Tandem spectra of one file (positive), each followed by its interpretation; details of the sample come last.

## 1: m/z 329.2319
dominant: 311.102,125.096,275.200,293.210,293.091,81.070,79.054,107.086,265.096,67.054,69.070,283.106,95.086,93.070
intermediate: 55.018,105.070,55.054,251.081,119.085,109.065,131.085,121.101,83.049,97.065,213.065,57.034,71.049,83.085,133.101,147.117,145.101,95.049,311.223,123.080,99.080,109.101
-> Composition C18H33O5+; not identified further. Eluted at 4.9 min.
Fragment ions: 55.018 C3H3O+ | 55.054 C4H7+ | 57.034 C3H5O+ | 67.054 C5H7+ | 69.070 C5H9+ | 71.049 C4H7O+ | 79.054 C6H7+ | 81.070 C6H9+ | 83.049 C5H7O+ | 83.085 C6H11+ | 93.070 C7H9+ | 95.049 C6H7O+ | 95.086 C7H11+ | 97.065 C6H9O+ | 99.080 C6H11O+ | 105.070 C8H9+ | 107.086 C8H11+ | 109.065 C7H9O+ | 109.101 C8H13+ | 119.085 C9H11+ | 121.101 C9H13+ | 123.080 C8H11O+ | 125.096 C8H13O+ | 131.085 C10H11+ | 133.101 C10H13+ | 145.101 C11H13+ | 147.117 C11H15+ | 275.200 C18H27O2+ (3 H2O lost) | 293.210 C18H29O3+ (2 H2O lost) | 311.223 C18H31O4+ (H2O lost)

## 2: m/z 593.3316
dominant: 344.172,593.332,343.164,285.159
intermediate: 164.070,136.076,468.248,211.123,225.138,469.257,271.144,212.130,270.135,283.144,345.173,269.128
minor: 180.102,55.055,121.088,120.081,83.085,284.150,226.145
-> C33H45N4O6+; most likely C33H44N4O6 as [M+H]+. No structure assigned. Likely class: Tetrapyrroles and derivatives. Eluted at 4.9 min.
Ranked candidates for C33H44N4O6 [M+H]+: CCC1=C(C)C(CC2=NC(=Cc3[nH]c(CC4NC(=O)C(C)C4CC)c(C)c3CCC(=O)O)C(CCC(=O)O)=C2C)NC1=O (in silico) 0.17 | none of these 0.83
Fragment ions: 136.076 C8H10NO+ | 164.070 C9H10NO2+ | 180.102 C10H14NO2+ | 211.123 C14H15N2+ | 225.138 C15H17N2+ | 269.128 C16H17N2O2+ | 271.144 C16H19N2O2+ | 283.144 C17H19N2O2+ | 285.159 C17H21N2O2+ | 343.164 C19H23N2O4+ | 344.172 C19H24N2O4+• | 468.248 C26H34N3O5+ | 469.257 C28H37O6+ | 593.332 C33H45N4O6+ (precursor)

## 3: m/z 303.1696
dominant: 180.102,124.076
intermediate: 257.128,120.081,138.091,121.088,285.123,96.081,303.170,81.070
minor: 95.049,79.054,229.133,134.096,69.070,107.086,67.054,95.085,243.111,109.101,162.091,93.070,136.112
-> Ion formula probably C17H23N2O3+. May be an in-source fragment. Eluted at 4.9 min.
Fragment ions: 81.070 C6H9+ | 95.049 C6H7O+ | 96.081 C6H10N+ | 120.081 C8H10N+ | 124.076 C7H10NO+ | 138.091 C8H12NO+ | 180.102 C10H14NO2+ | 257.128 C15H17N2O2+ (C2H6O lost) | 303.170 C17H23N2O3+ (precursor)

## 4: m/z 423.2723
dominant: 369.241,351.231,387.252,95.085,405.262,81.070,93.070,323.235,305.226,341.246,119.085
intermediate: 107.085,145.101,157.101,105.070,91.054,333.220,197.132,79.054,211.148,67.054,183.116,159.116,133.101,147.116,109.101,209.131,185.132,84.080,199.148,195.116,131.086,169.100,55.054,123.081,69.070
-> Mass differences fit H2O to 405.262, 2 H2O to 387.252, 3 H2O to 369.241. Low-mass fragments fit 169.100 C13H13+, 159.116 C12H15+, 157.101 C12H13+, 147.116 C11H15+, 145.101 C11H13+, 133.101 C10H13+, 131.086 C10H11+, 123.081 C8H11O+, 119.085 C9H11+, 109.101 C8H13+, 107.085 C8H11+, 105.070 C8H9+, 95.085 C7H11+, 93.070 C7H9+, 91.054 C7H7+, 84.080 C5H10N+, 81.070 C6H9+, 79.054 C6H7+, 69.070 C5H9+, 67.054 C5H7+, 55.054 C4H7+. Often a marker: 91.054 (benzyl or tropylium); isomers are possible. Eluted at 4.9 min.

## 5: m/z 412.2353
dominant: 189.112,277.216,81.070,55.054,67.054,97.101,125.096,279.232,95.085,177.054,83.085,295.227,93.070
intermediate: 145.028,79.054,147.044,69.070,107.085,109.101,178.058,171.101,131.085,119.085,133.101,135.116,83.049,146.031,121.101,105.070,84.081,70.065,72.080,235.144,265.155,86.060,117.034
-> Ion formula probably C18H38NO7S+. A better scan would help confirm this. Eluted at 4.9 min.
Fragment ions: 55.054 C4H7+ | 67.054 C5H7+ | 69.070 C5H9+ | 79.054 C6H7+ | 81.070 C6H9+ | 83.049 C5H7O+ | 83.085 C6H11+ | 93.070 C7H9+ | 95.085 C7H11+ | 97.101 C7H13+ | 105.070 C8H9+ | 107.085 C8H11+ | 109.101 C8H13+ | 117.034 C8H5O+ | 119.085 C9H11+ | 121.101 C9H13+ | 125.096 C8H13O+ | 131.085 C10H11+ | 133.101 C10H13+ | 135.116 C10H15+ | 145.028 C9H5O2+ | 147.044 C9H7O2+ | 171.101 C9H15O3+ | 177.054 C10H9O3+ | 189.112 C9H17O4+

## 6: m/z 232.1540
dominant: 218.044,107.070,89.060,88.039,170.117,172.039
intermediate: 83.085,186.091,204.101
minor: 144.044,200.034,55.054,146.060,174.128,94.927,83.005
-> Composition C11H22NO4+; not identified further. Eluted at 4.9 min.
Fragment ions: 55.054 C4H7+ | 83.085 C6H11+ | 88.039 C3H6NO2+ | 89.060 C4H9O2+ | 107.070 C4H11O3+ | 170.117 C9H16NO2+ (C2H6O2 lost)

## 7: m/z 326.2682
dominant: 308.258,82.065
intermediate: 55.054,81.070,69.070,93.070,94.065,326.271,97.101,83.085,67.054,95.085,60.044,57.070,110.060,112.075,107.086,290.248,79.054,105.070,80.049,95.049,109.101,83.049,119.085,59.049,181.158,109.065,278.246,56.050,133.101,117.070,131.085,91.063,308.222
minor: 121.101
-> Tentatively the lipid SPB 19:3;O3 (C19H35NO3, [M+H]+). Eluted at 4.9 min.
Fragment ions: 55.054 C4H7+ | 56.050 C3H6N+ | 57.070 C4H9+ | 59.049 C3H7O+ | 60.044 C2H6NO+ | 67.054 C5H7+ | 69.070 C5H9+ | 79.054 C6H7+ | 80.049 C5H6N+ | 81.070 C6H9+ | 82.065 C5H8N+ | 83.049 C5H7O+ | 83.085 C6H11+ | 93.070 C7H9+ | 94.065 C6H8N+ | 95.049 C6H7O+ | 95.085 C7H11+ | 97.101 C7H13+ | 105.070 C8H9+ | 107.086 C8H11+ | 109.065 C7H9O+ | 109.101 C8H13+ | 110.060 C6H8NO+ | 112.075 C6H10NO+ | 117.070 C9H9+ | 119.085 C9H11+ | 121.101 C9H13+ | 131.085 C10H11+ | 133.101 C10H13+ | 181.158 C12H21O+ | 290.248 C19H32NO+ (2 H2O lost) | 308.258 C19H34NO2+ (H2O lost) | 326.271 C19H36NO3+ (precursor)

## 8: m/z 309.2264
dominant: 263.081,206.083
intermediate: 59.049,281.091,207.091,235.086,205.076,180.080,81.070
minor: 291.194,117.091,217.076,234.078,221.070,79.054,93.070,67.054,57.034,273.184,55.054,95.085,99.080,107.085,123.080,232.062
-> Ion formula probably C15H33O6+. Much of the strong signal is not assigned to this ion. Eluted at 5.0 min.

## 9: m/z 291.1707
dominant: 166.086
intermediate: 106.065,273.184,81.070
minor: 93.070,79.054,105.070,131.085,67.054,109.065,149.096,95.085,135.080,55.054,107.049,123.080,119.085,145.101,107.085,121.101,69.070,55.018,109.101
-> Ion formula probably C16H23N2O3+. The call may need more than this one scan. Eluted at 5.0 min.
Fragment ions: 79.054 C6H7+ | 81.070 C6H9+ | 93.070 C7H9+ | 105.070 C8H9+ | 106.065 C7H8N+ | 131.085 C10H11+ | 166.086 C9H12NO2+

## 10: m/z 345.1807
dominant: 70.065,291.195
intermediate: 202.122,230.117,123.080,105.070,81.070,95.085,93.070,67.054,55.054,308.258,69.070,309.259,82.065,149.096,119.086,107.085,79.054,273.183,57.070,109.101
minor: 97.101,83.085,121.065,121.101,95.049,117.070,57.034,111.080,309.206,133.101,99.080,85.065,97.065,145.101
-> C19H25N2O4+; most likely C19H24N2O4 as [M+H]+. No structure assigned. Eluted at 5.0 min.
Ranked candidates for C19H24N2O4 [M+H]+: O=C(O)C1CCCN1C(=O)C1CCCN1C(=O)CCc1ccccc1 (in silico) 0.15 | none of these 0.85
Fragment ions: 55.054 C4H7+ | 57.070 C4H9+ | 67.054 C5H7+ | 69.070 C5H9+ | 70.065 C4H8N+ | 79.054 C6H7+ | 81.070 C6H9+ | 82.065 C5H8N+ | 83.085 C6H11+ | 93.070 C7H9+ | 95.085 C7H11+ | 97.101 C7H13+ | 105.070 C8H9+ | 107.085 C8H11+ | 109.101 C8H13+ | 119.086 C9H11+ | 121.065 C8H9O+ | 123.080 C8H11O+ | 149.096 C10H13O+ | 202.122 C13H16NO+ | 230.117 C14H16NO2+ | 273.183 C18H25O2+ (CN2O2 lost)

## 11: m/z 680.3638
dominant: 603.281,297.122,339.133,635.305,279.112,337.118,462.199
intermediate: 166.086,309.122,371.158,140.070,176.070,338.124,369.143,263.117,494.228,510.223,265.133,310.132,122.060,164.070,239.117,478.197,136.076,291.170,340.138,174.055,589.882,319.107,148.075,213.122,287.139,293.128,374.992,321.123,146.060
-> Mass differences fit C2H7N to 635.305. Low-mass fragments fit 140.070 C7H10NO2+, 136.076 C8H10NO+, 122.060 C7H8NO+. Eluted at 5.1 min.

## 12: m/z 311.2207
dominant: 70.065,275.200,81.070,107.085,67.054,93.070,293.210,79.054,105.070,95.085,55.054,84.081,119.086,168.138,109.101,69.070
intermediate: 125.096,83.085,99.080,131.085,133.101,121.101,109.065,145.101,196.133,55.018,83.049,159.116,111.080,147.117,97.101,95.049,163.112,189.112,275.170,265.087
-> Mass differences fit H2O to 293.210, 2 H2O to 275.200. Low-mass fragments fit 163.112 C11H15O+, 147.117 C11H15+, 133.101 C10H13+, 125.096 C8H13O+, 121.101 C9H13+, 119.086 C9H11+, 111.080 C7H11O+, 109.101 C8H13+, 109.065 C7H9O+, 107.085 C8H11+, 105.070 C8H9+, 99.080 C6H11O+, 97.101 C7H13+, 95.085 C7H11+, 95.049 C6H7O+, 93.070 C7H9+, 84.081 C5H10N+, 83.085 C6H11+, 83.049 C5H7O+, 81.070 C6H9+, 79.054 C6H7+, 70.065 C4H8N+, 69.070 C5H9+, 67.054 C5H7+, 55.054 C4H7+, 55.018 C3H3O+. Often a marker: 84.081 (lysine or pipecolate immonium), 70.065 (proline immonium); isomers are possible. Eluted at 5.1 min.

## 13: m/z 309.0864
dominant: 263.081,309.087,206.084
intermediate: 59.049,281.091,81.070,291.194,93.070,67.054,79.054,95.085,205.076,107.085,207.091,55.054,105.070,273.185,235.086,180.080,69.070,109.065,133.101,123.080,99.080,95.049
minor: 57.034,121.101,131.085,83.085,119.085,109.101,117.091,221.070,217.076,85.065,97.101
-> Likely Flazin, O=C(O)c1cc2c([nH]c3ccccc32)c(-c2ccc(CO)o2)n1 (C17H12N2O4, [M+H]+). Eluted at 5.1 min.
Ranked candidates for C17H12N2O4 [M+H]+: Flazin, O=C(O)c1cc2c([nH]c3ccccc32)c(-c2ccc(CO)o2)n1 0.71 | none of these 0.29
Fragment ions: 57.034 C3H5O+ | 67.054 C5H7+ | 79.054 C6H7+ | 95.049 C6H7O+ | 180.080 C13H10N+ | 205.076 C14H9N2+ | 206.084 C14H10N2+• | 207.091 C14H11N2+ | 235.086 C15H11N2O+ (C2H2O3 lost) | 263.081 C16H11N2O2+ (CH2O2 lost) | 281.091 C16H13N2O3+ (CO lost) | 309.087 C17H13N2O4+ (precursor)

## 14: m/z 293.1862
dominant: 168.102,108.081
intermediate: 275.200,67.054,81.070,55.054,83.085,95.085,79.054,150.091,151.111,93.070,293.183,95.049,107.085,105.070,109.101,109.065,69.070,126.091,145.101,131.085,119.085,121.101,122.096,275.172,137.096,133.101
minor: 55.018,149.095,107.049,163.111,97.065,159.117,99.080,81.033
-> Ion formula probably C16H25N2O3+. A better scan would help confirm this. Eluted at 5.1 min.
Fragment ions: 55.018 C3H3O+ | 55.054 C4H7+ | 67.054 C5H7+ | 69.070 C5H9+ | 79.054 C6H7+ | 81.070 C6H9+ | 83.085 C6H11+ | 93.070 C7H9+ | 95.049 C6H7O+ | 95.085 C7H11+ | 105.070 C8H9+ | 107.049 C7H7O+ | 107.085 C8H11+ | 108.081 C7H10N+ | 109.065 C7H9O+ | 109.101 C8H13+ | 119.085 C9H11+ | 121.101 C9H13+ | 122.096 C8H12N+ | 126.091 C7H12NO+ | 131.085 C10H11+ | 133.101 C10H13+ | 137.096 C9H13O+ | 145.101 C11H13+ | 149.095 C10H13O+ | 150.091 C9H12NO+ | 151.111 C10H15O+ | 163.111 C11H15O+ | 168.102 C9H14NO2+ | 293.183 C16H25N2O3+ (precursor)

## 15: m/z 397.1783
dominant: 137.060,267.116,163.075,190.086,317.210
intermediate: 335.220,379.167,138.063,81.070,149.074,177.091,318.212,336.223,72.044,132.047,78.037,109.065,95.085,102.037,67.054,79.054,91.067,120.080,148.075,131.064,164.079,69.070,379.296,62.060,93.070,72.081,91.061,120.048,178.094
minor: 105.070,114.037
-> C19H29N2O5S+; most likely C19H28N2O5S as [M+H]+. No structure assigned. A better scan would help confirm this. Eluted at 5.1 min.
Ranked candidates for C19H28N2O5S [M+H]+: CC(C)(CO)C(O)C(=O)NCCC(=O)NCCSC(=O)Cc1ccccc1 (in silico) 0.21 | none of these 0.79
Fragment ions: 62.060 C2H8NO+ | 67.054 C5H7+ | 69.070 C5H9+ | 72.044 C3H6NO+ | 72.081 C4H10N+ | 78.037 C2H8NS+ | 79.054 C6H7+ | 81.070 C6H9+ | 93.070 C7H9+ | 95.085 C7H11+ | 102.037 C4H8NS+ | 105.070 C8H9+ | 109.065 C7H9O+ | 114.037 C5H8NS+ | 120.048 C4H10NOS+ | 120.080 C8H10N+ | 131.064 C5H11N2S+ | 132.047 C5H10NOS+ | 137.060 C8H9O2+ | 148.075 C9H10NO+ | 149.074 C5H13N2OS+ | 163.075 C10H11O2+ | 177.091 C11H13O2+ | 190.086 C11H12NO2+ | 267.116 C13H19N2O2S+ | 379.167 C19H27N2O4S+ (H2O lost)

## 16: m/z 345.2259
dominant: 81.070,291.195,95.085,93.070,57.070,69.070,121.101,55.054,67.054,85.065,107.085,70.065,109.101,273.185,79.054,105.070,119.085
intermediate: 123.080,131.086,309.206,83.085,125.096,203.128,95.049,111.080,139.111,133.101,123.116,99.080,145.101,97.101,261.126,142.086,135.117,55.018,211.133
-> Mass differences fit 2 H2O to 309.206, 3 H2O to 291.195. Low-mass fragments fit 145.101 C11H13+, 142.086 C7H12NO2+, 139.111 C9H15O+, 135.117 C10H15+, 133.101 C10H13+, 131.086 C10H11+, 125.096 C8H13O+, 123.116 C9H15+, 123.080 C8H11O+, 121.101 C9H13+, 119.085 C9H11+, 111.080 C7H11O+, 109.101 C8H13+, 107.085 C8H11+, 105.070 C8H9+, 99.080 C6H11O+, 97.101 C7H13+, 95.085 C7H11+, 95.049 C6H7O+, 93.070 C7H9+, 85.065 C5H9O+, 83.085 C6H11+, 81.070 C6H9+, 79.054 C6H7+, 70.065 C4H8N+, 69.070 C5H9+, 67.054 C5H7+, 57.070 C4H9+, 55.054 C4H7+, 55.018 C3H3O+. Often a marker: 70.065 (proline immonium); isomers are possible. Eluted at 5.1 min.

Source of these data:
Sample origin: Mus musculus
MS platform: Q Exactive
Sample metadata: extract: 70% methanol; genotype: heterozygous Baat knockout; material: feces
Title: BAAT knockout mouse metabolome
Repository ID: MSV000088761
